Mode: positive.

{"title": "F1", "charge_state": "1+", "precursor": 371.2419, "data": [[55.0547,291,"C4H7+"],[57.0703,999,"C4H9+"],[67.0545,298,"C5H7+"],[81.0700,217,"C6H9+"],[83.0856,294,"C6H11+"],[95.0855,119,"C7H11+"],[97.1012,801,"C7H13+"],[107.0854,227,"C8H11+"],[109.1012,294,"C8H13+"],[125.0960,852,"C8H13O+"],[127.1117,425,"C8H15O+"],[189.1119,492,"C9H17O4+"],[227.1275,132,"C12H19O4+"],[371.2435,454,"precursor"]]}
Tentative composition C20H35O6+. Observed at 353 s.

{"title": "F2", "charge_state": "1+", "precursor": 299.2570, "data": [[55.0547,178,"C4H7+"],[57.0339,169,"C3H5O+"],[57.0703,542,"C4H9+"],[67.0546,94,"C5H7+"],[69.0701,186,"C5H9+"],[71.0859,344,"C5H11+"],[81.0700,278,"C6H9+"],[83.0856,95,"C6H11+"],[85.1012,226,"C6H13+"],[93.0701,95,"C7H9+"],[95.0853,422,"C7H11+"],[97.1010,262,"C7H13+"],[109.1011,99,"C8H13+"],[299.2576,999,"precursor"]]}
Probably MG 15:0, C18H36O4, as [M+H-H2O]+. Observed at 352 s.

{"title": "F3", "charge_state": "1+", "precursor": 663.3331, "data": [[55.0546,160,"C4H7+"],[83.0855,154,"C6H11+"],[93.0698,91,"C7H9+"],[95.0855,152,"C7H11+"],[97.1011,357,"C7H13+"],[107.0856,152,"C8H11+"],[125.0961,488,"C8H13O+"],[189.1124,328,"C9H17O4+"],[211.0940,247,"C9H16NaO4+"],[227.1279,505,"C12H19O4+"],[249.1094,999,"C12H18NaO4+"],[437.2157,166],[475.2295,201,"C24H36NaO8+"],[663.3332,467,"precursor"]]}
Likely formula C33H52O12 ([M+Na]+, ion C33H52NaO12+). Another ion of the same compound would help confirm this. Observed at 358 s.

{"title": "F4", "charge_state": "1+", "precursor": 335.2204, "data": [[67.0545,330,"C5H7+"],[71.0857,248,"C5H11+"],[79.0543,223,"C6H7+"],[81.0700,455,"C6H9+"],[93.0699,372,"C7H9+"],[95.0855,477,"C7H11+"],[99.0804,271,"C6H11O+"],[107.0854,261,"C8H11+"],[109.1012,293,"C8H13+"],[119.0855,207,"C9H11+"],[121.1010,235,"C9H13+"],[145.1011,229,"C11H13+"],[179.1425,276,"C12H19O+"],[335.2195,999,"precursor"]]}
Likely formula C18H32O4 ([M+Na]+, ion C18H32NaO4+). Observed at 359 s.

{"title": "F5", "charge_state": "1+", "precursor": 343.2100, "data": [[55.0547,376,"C4H7+"],[57.0703,999,"C4H9+"],[67.0546,526,"C5H7+"],[79.0542,340,"C6H7+"],[81.0701,365,"C6H9+"],[83.0855,370,"C6H11+"],[95.0855,695,"C7H11+"],[97.1011,772,"C7H13+"],[107.0854,337,"C8H11+"],[109.1011,963,"C8H13+"],[125.0961,873,"C8H13O+"],[127.1117,604,"C8H15O+"],[155.1066,316,"C9H15O2+"],[189.1117,370,"C9H17O4+"]]}
Likely formula C18H30O6 ([M+H]+, ion C18H31O6+). A better scan would help confirm this. Observed at 344 s.

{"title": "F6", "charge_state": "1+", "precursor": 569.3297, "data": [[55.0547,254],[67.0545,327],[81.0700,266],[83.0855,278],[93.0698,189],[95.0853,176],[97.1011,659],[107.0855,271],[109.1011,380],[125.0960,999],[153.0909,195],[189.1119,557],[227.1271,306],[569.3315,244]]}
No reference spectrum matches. Candidate ion formulas, none certain: C30H49O10+ (score 0.21, explains 95%). Small ions: 153.0909 C9H13O2+, 125.0960 C8H13O+, 109.1011 C8H13+, 107.0855 C8H11+, 97.1011 C7H13+, 95.0853 C7H11+, 93.0698 C7H9+, 83.0855 C6H11+, 81.0700 C6H9+, 67.0545 C5H7+. Observed at 357 s.

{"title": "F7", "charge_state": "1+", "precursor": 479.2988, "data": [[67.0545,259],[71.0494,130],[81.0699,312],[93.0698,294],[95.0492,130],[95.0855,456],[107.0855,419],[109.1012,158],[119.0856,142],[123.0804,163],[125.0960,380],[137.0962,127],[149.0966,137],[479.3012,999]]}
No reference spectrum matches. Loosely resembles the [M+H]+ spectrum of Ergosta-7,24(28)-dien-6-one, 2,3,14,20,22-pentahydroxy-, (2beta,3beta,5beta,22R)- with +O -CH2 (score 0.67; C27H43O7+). Candidate ion formulas, none certain: C27H43O7+ (score 0.49, explains 96%). Small ions: 137.0962 C9H13O+, 125.0960 C8H13O+, 123.0804 C8H11O+, 119.0856 C9H11+, 109.1012 C8H13+, 107.0855 C8H11+, 95.0855 C7H11+, 95.0492 C6H7O+, 93.0698 C7H9+, 81.0699 C6H9+, 71.0494 C4H7O+, 67.0545 C5H7+. Observed at 362 s.

{"title": "F8", "charge_state": "1+", "precursor": 383.2407, "data": [[55.0547,138,"C4H7+"],[67.0546,153,"C5H7+"],[81.0700,220,"C6H9+"],[83.0856,337,"C6H11+"],[93.0699,189,"C7H9+"],[95.0854,259,"C7H11+"],[97.1012,217,"C7H13+"],[107.0855,176,"C8H11+"],[109.1012,211,"C8H13+"],[111.0803,196,"C7H11O+"],[121.1010,182,"C9H13+"],[125.0961,284,"C8H13O+"],[189.1115,277,"C9H17O4+"],[383.2418,999,"precursor"]]}
Tentative composition C21H35O6+. Observed at 346 s.

{"title": "F9", "charge_state": "1+", "precursor": 361.2370, "data": [[60.0448,403],[81.0699,357,"C6H9+"],[93.0699,317,"C7H9+"],[106.0497,786],[107.0855,302,"C8H11+"],[109.0647,335,"C7H9O+"],[109.1014,289,"C8H13+"],[119.0857,293,"C9H11+"],[121.1011,452,"C9H13+"],[125.0960,457,"C8H13O+"],[149.0960,248,"C10H13O+"],[161.0956,251,"C11H13O+"],[343.2272,333,"C22H31O3+"],[361.2364,999,"precursor"]]}
Likely formula C22H32O4 ([M+H]+, ion C22H33O4+). Observed at 356 s.

{"title": "F10", "charge_state": "1+", "precursor": 297.2416, "data": [[57.0703,423,"C4H9+"],[67.0546,530,"C5H7+"],[69.0701,526,"C5H9+"],[79.0543,300,"C6H7+"],[81.0700,999,"C6H9+"],[83.0856,315,"C6H11+"],[93.0698,569,"C7H9+"],[95.0855,859,"C7H11+"],[107.0855,582,"C8H11+"],[109.1009,497,"C8H13+"],[121.1012,652,"C9H13+"],[135.1167,464,"C10H15+"],[278.2182,388],[279.2306,411]]}
Tentatively the lipid FA 18:1;O2 (C18H34O4, [M+H-H2O]+). Observed at 354 s.

{"title": "F11", "charge_state": "1+", "precursor": 644.3607, "data": [[59.0495,210,"C3H7O+"],[83.0856,203,"C6H11+"],[95.0855,105,"C7H11+"],[97.1012,293,"C7H13+"],[107.0855,191,"C8H11+"],[111.0804,197,"C7H11O+"],[125.0961,390,"C8H13O+"],[163.1118,250,"C11H15O+"],[175.0961,194,"C8H15O4+"],[189.1118,180,"C9H17O4+"],[213.1121,412,"C11H17O4+"],[227.1276,999,"C12H19O4+"],[383.2050,287,"C18H32NaO7+"],[401.2158,169,"C20H33O8+"]]}
Tentative composition C30H55NNaO12+. Another ion of the same compound would help confirm this. Observed at 347 s.

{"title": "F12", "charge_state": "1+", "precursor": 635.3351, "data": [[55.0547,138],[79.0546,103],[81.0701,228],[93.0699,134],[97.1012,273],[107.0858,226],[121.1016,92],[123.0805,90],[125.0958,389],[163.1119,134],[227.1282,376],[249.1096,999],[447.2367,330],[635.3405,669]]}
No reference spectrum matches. No formula scored well. Small ions: 163.1119 C11H15O+, 125.0958 C8H13O+, 123.0805 C8H11O+, 121.1016 C9H13+, 107.0858 C8H11+, 97.1012 C7H13+, 93.0699 C7H9+, 81.0701 C6H9+, 79.0546 C6H7+, 55.0547 C4H7+. Observed at 353 s.

{"title": "F13", "charge_state": "1+", "precursor": 163.1115, "data": [[72.9375,186],[79.0545,126,"C6H7+"],[81.0701,131,"C6H9+"],[93.0699,270,"C7H9+"],[105.0335,141,"C7H5O+"],[105.0698,115,"C8H9+"],[107.0855,360,"C8H11+"],[113.9636,614],[121.0650,132,"C8H9O+"],[121.1011,209,"C9H13+"],[131.9742,268],[135.0802,159,"C9H11O+"],[145.1013,214,"C11H13+"],[163.1116,999,"precursor"]]}
Composition C11H15O+; not identified further. Observed at 365 s.

{"title": "F14", "charge_state": "1+", "precursor": 618.3845, "data": [[67.0545,137,"C5H7+"],[81.0701,178,"C6H9+"],[83.0855,135,"C6H11+"],[97.1013,472,"C7H13+"],[107.0857,147,"C8H11+"],[123.1169,266,"C9H15+"],[125.0960,546,"C8H13O+"],[171.1019,111,"C9H15O3+"],[187.1330,129,"C10H19O3+"],[189.1121,504,"C9H17O4+"],[227.1279,999,"C12H19O4+"],[397.2230,270,"C21H33O7+"],[413.2533,341,"C22H37O7+"],[415.2321,201,"C21H35O8+"]]}
Tentative composition C31H56NO11+. Observed at 360 s.

{"title": "F15", "charge_state": "1+", "precursor": 213.1121, "data": [[55.0547,204,"C4H7+"],[67.0545,72,"C5H7+"],[69.0701,62,"C5H9+"],[81.0699,82,"C6H9+"],[83.0856,631,"C6H11+"],[93.0699,167,"C7H9+"],[95.0855,160,"C7H11+"],[111.0803,312,"C7H11O+"],[121.0648,82,"C8H9O+"],[157.0862,182,"C8H13O3+"],[157.1015,177],[171.1167,215],[175.0965,305,"C8H15O4+"],[213.1119,999,"precursor"]]}
Likely formula C11H16O4 ([M+H]+, ion C11H17O4+). Observed at 372 s.
Candidates, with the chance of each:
- 8-oxo-8-prop-2-ynoxyoctanoic acid, C#CCOC(=O)CCCCCCC(=O)O as [M+H]+: 29%
- 8-(oxiran-2-ylmethoxy)-8-oxooctanoic acid, O=C(O)CCCCCCC(=O)OCC1CO1 as [M+H-H2O]+: 7%
- something else: 64%

{"title": "F16", "charge_state": "1+", "precursor": 399.2368, "data": [[55.0547,211,"C4H7+"],[67.0546,726,"C5H7+"],[81.0697,205,"C6H9+"],[83.0856,328,"C6H11+"],[95.0855,196,"C7H11+"],[97.1012,716,"C7H13+"],[107.0854,238,"C8H11+"],[109.1012,999,"C8H13+"],[119.0853,191,"C9H11+"],[125.0960,832,"C8H13O+"],[173.1171,163,"C9H17O3+"],[189.1122,536,"C9H17O4+"],[227.1278,266,"C12H19O4+"],[399.2386,464,"precursor"]]}
Likely formula C21H34O7 ([M+H]+, ion C21H35O7+). Observed at 361 s.

{"title": "F17", "charge_state": "1+", "precursor": 555.2900, "data": [[57.0704,209,"C4H9+"],[67.0546,162,"C5H7+"],[71.0858,153,"C5H11+"],[81.0701,201,"C6H9+"],[83.0856,203,"C6H11+"],[85.1012,114,"C6H13+"],[95.0854,254,"C7H11+"],[97.1011,170,"C7H13+"],[98.9841,264,"H4O4P+"],[107.0853,130,"C8H11+"],[109.1011,189,"C8H13+"],[125.0959,196,"C8H13O+"],[155.0103,999,"C3H8O5P+"],[313.2730,557,"C19H37O3+"]]}
Probably LPI 16:0, C25H49O12P, as [M+H-H2O]+. Observed at 364 s.

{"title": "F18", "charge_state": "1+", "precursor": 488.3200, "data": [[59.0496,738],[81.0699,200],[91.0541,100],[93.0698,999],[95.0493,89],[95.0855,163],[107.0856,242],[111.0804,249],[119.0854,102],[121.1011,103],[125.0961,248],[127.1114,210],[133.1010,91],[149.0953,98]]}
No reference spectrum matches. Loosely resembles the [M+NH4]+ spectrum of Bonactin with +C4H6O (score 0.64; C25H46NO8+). Candidate ion formulas, none certain: C25H46NO8+ (score 0.33, explains 96%). Small ions: 133.1010 C10H13+, 127.1114 C8H15O+, 125.0961 C8H13O+, 121.1011 C9H13+, 119.0854 C9H11+, 111.0804 C7H11O+, 107.0856 C8H11+, 95.0855 C7H11+, 95.0493 C6H7O+, 93.0698 C7H9+, 91.0541 C7H7+, 81.0699 C6H9+, 59.0496 C3H7O+. Observed at 366 s.

{"title": "F19", "charge_state": "1+", "precursor": 588.3744, "data": [[59.0496,999,"C3H7O+"],[81.0701,190,"C6H9+"],[83.0493,140,"C5H7O+"],[93.0697,92,"C7H9+"],[95.0490,167,"C6H7O+"],[95.0854,164,"C7H11+"],[107.0855,216,"C8H11+"],[109.0649,164,"C7H9O+"],[109.1011,157,"C8H13+"],[121.1011,78,"C9H13+"],[123.0800,80,"C8H11O+"],[125.0956,287,"C8H13O+"],[189.1117,77,"C9H17O4+"],[227.1274,80,"C12H19O4+"]]}
Likely formula C30H50O10 ([M+NH4]+, ion C30H54NO10+). Observed at 355 s.

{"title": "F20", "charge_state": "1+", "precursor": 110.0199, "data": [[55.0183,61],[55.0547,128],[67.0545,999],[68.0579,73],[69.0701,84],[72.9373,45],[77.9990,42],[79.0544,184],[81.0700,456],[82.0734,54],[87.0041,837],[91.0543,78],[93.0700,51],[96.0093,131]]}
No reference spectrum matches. No formula scored well. Small ions: 55.0183 C3H3O+. Observed at 365 s.

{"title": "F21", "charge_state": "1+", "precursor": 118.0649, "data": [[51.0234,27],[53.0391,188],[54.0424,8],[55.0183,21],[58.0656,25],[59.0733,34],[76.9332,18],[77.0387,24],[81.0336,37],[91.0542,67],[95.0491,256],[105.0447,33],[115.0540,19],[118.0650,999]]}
Tentative composition C8H8N+. Observed at 347 s.

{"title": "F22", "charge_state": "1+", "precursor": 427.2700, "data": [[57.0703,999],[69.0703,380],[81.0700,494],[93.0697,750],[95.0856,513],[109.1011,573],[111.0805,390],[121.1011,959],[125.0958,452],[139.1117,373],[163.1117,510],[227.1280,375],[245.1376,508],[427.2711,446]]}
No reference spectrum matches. Candidate ion formulas, none certain: C24H35N4O3+ (score 0.20, explains 86%). Small ions: 163.1117 C11H15O+, 139.1117 C9H15O+, 125.0958 C8H13O+, 121.1011 C9H13+, 111.0805 C7H11O+, 109.1011 C8H13+, 95.0856 C7H11+, 93.0697 C7H9+, 81.0700 C6H9+, 69.0703 C5H9+, 57.0703 C4H9+. Observed at 354 s.

{"title": "F23", "charge_state": "1+", "precursor": 353.2681, "data": [[67.0545,730,"C5H7+"],[79.0544,316,"C6H7+"],[81.0700,999,"C6H9+"],[93.0699,598,"C7H9+"],[95.0855,862,"C7H11+"],[107.0855,582,"C8H11+"],[109.1012,472,"C8H13+"],[121.1011,480,"C9H13+"],[131.0854,343,"C10H11+"],[135.1167,412,"C10H15+"],[149.1324,390,"C11H17+"],[173.1323,355,"C13H17+"],[243.2107,444,"C18H27+"],[261.2210,937,"C18H29O+"]]}
Tentatively the lipid MG 18:3 (C21H36O4, [M+H]+). Observed at 351 s.

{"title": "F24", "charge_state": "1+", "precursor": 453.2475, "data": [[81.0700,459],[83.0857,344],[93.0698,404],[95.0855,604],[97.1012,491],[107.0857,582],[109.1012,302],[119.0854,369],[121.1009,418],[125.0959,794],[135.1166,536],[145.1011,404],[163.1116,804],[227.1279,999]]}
The ion at 227.1279 would be the monomer if this is a proton-bound dimer. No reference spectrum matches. Candidate ion formulas, none certain: C24H37O8+ (score 0.89, explains 100%). Assuming C24H37O8+: fragment formulas: 227.1279 C12H19O4+, 163.1116 C11H15O+, 145.1011 C11H13+, 135.1166 C10H15+, 125.0959 C8H13O+, 121.1009 C9H13+, 119.0854 C9H11+, 109.1012 C8H13+, 107.0857 C8H11+, 97.1012 C7H13+, 95.0855 C7H11+, 93.0698 C7H9+, 83.0857 C6H11+, 81.0700 C6H9+. Observed at 360 s.

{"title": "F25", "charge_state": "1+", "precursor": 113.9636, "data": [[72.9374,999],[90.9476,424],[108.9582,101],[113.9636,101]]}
Reads as iron adduct ion (FeC2H4NO+). Observed at 346 s.

{"title": "F26", "charge_state": "1+", "precursor": 513.3024, "data": [[81.0700,129,"C6H9+"],[83.0856,131,"C6H11+"],[93.0699,122,"C7H9+"],[95.0856,126,"C7H11+"],[97.1012,107,"C7H13+"],[99.0806,97,"C6H11O+"],[107.0856,147,"C8H11+"],[109.1011,158,"C8H13+"],[121.1010,133,"C9H13+"],[123.0803,105,"C8H11O+"],[125.0962,186,"C8H13O+"],[189.1115,102,"C9H17O4+"],[467.2612,999,"C23H40NaO8+"],[513.3003,122,"precursor"]]}
Tentative composition C25H46NaO9+. Observed at 359 s.

{"title": "F27", "charge_state": "1+", "precursor": 419.2800, "data": [[67.0546,119,"C5H7+"],[81.0699,312,"C6H9+"],[93.0699,153,"C7H9+"],[99.0803,145,"C6H11O+"],[107.0853,284,"C8H11+"],[109.0647,146,"C7H9O+"],[119.0856,118,"C9H11+"],[121.1009,150,"C9H13+"],[123.0803,263,"C8H11O+"],[125.0959,154,"C8H13O+"],[135.0804,122,"C9H11O+"],[149.0597,134,"C9H9O2+"],[401.2698,147,"C25H37O4+"],[419.2775,999,"precursor"]]}
Tentative composition C25H39O5+. A better scan would help confirm this. Observed at 351 s.

{"title": "F28", "charge_state": "1+", "precursor": 143.1065, "data": [[55.0547,413,"C4H7+"],[71.0494,829,"C4H7O+"],[79.0180,371],[83.0491,139,"C5H7O+"],[83.0854,246,"C6H11+"],[84.9598,349],[85.0649,484,"C5H9O+"],[88.0232,174],[97.0648,138,"C6H9O+"],[97.1013,254,"C7H13+"],[103.0542,189],[107.0855,546,"C8H11+"],[125.0961,420,"C8H13O+"],[128.0620,999]]}
Composition C8H15O2+; not identified further. Observed at 367 s.

{"title": "F29", "charge_state": "1+", "precursor": 658.3783, "data": [[83.0856,87,"C6H11+"],[93.0699,80,"C7H9+"],[95.0854,64,"C7H11+"],[97.1011,206,"C7H13+"],[107.0855,133,"C8H11+"],[125.0960,298,"C8H13O+"],[135.1167,120,"C10H15+"],[145.1009,69,"C11H13+"],[163.1117,244,"C11H15O+"],[189.1118,256,"C9H17O4+"],[227.1277,999,"C12H19O4+"],[397.2216,292,"C21H33O7+"],[415.2328,152,"C21H35O8+"],[453.2476,222,"C24H37O8+"]]}
Likely formula C33H52O12 ([M+NH4]+, ion C33H56NO12+). A better scan would help confirm this. Observed at 358 s.

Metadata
Source: Homo sapiens
Acquired on: Q Exactive
Treatment: baseline (normal sleep)
Material: stool
Time: visit 2
Method: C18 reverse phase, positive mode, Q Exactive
Extract: ethanol-water (9:1)
Study: ONR Primary - Stool
Accession: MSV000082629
